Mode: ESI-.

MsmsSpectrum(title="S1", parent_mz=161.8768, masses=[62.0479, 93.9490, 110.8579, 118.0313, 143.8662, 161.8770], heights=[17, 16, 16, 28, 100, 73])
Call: Reads as inorganic or metal-containing ion. Estimated probability 0.65. Retention time: 1522 s. Collision energy 53.

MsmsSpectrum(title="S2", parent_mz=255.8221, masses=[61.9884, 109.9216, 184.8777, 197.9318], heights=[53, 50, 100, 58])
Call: Reads as inorganic or metal-containing ion. Estimated probability 0.65. Retention time: 1525 s. Collision energy 53.

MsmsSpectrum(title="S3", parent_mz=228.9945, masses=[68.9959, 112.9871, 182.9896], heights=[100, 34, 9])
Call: Composition C4H3F6O4-; not identified further. Likely class: Organooxygen compounds. Estimated probability 0.99. Retention time: 1528 s. Collision energy 53.
Annotated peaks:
m/z 68.9959 CF3-
m/z 182.9896 C3HF6O2- loss of CH2O2

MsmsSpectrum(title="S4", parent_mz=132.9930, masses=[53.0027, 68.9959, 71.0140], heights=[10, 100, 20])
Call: Ion formula probably C7HO3-. A better scan would help confirm this. The spectrum may be mixed. Retention time: 1528 s. Collision energy 53.

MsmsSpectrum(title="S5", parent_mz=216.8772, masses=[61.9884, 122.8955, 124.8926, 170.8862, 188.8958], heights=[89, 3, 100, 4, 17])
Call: Reads as inorganic or metal-containing ion. Estimated probability 0.80. Retention time: 1537 s. Collision energy 53.

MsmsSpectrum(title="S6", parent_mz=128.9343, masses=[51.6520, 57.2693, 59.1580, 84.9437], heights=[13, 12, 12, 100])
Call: Reads as inorganic or metal-containing ion. A better scan would help confirm this. Estimated probability 0.78. Retention time: 1538 s. Collision energy 53.

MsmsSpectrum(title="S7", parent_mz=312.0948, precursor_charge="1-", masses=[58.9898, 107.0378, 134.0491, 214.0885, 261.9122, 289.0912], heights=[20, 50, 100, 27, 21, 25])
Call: [M+HCOO]- of C10H13N5O4; a weak lead is Adenosine, Nc1ncnc2c1ncn2C1OC(CO)C(O)C1O or something close to it. Estimated probability 0.65. Retention time: 1538 s. Collision energy 53.
Structure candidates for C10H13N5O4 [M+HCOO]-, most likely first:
Adenosine, Nc1ncnc2c1ncn2C1OC(CO)C(O)C1O: 0.25
other: 0.75
Annotated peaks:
m/z 107.0378 C6H5NO-•
m/z 134.0491 C7H6N2O-•

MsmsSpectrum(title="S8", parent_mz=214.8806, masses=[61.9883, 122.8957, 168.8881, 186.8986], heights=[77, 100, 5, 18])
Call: Reads as inorganic or metal-containing ion. Estimated probability 0.80. Retention time: 1540 s. Collision energy 53.

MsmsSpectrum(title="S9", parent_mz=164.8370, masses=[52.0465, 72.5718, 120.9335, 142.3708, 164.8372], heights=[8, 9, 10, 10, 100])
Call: Reads as inorganic or metal-containing ion. A better scan would help confirm this. Estimated probability 0.78. Retention time: 1544 s. Collision energy 53.

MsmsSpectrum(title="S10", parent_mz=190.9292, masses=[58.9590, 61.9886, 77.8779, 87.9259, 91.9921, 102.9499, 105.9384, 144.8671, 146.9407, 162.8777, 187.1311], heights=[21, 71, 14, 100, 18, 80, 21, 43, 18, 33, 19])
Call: Reads as inorganic or metal-containing ion. Estimated probability 0.80. Retention time: 1544 s. Collision energy 53.

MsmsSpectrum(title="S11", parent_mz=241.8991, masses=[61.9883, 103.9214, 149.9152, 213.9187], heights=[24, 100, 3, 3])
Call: Reads as inorganic or metal-containing ion. Estimated probability 0.80. Retention time: 1547 s. Collision energy 53.

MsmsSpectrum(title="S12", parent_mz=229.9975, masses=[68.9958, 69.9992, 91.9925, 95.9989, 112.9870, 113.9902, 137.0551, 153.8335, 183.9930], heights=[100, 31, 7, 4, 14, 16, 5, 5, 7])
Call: Ion formula probably C4H3F6O4-. What was isolated is the M+1 isotope of that ion. Estimated probability 0.82. Retention time: 1547 s. Collision energy 53.

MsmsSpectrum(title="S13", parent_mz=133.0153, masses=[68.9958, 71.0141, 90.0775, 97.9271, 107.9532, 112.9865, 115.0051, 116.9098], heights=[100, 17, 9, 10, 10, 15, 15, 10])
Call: Low-mass fragments fit 71.0141 C3H3O2-. Formula: undetermined. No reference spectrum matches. The spectrum may be mixed. Retention time: 1551 s. Collision energy 53.

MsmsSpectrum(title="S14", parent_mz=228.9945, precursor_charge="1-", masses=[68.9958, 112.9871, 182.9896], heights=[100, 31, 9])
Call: Ion formula probably C4H3F6O4-. Estimated probability 0.84. Retention time: 1553 s. Collision energy 53.
Annotated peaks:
m/z 68.9958 CF3-
m/z 182.9896 C3HF6O2- loss of CH2O2

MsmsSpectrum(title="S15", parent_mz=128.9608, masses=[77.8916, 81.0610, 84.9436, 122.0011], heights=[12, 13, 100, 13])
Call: Reads as inorganic or metal-containing ion. Estimated probability 0.65. The spectrum may be mixed. Retention time: 1560 s. Collision energy 53.

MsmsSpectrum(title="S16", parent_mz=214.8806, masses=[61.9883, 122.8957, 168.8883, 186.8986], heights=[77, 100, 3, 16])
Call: Reads as inorganic or metal-containing ion. Estimated probability 0.80. Retention time: 1563 s. Collision energy 53.

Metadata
Organism: Mus musculus
Mass spectrometer: Thermo Q Exactive Orbitrap
Sample metadata: time: 4 h after injection; material: duodenum intestinal content; treatment: vehicle (saline); chromatography: HILIC; Merck SeQuant ZIC-HILIC (150 x 2.1 mm, 5 µm); sample source: Intestinal content; treatment group: Vehicle
Title: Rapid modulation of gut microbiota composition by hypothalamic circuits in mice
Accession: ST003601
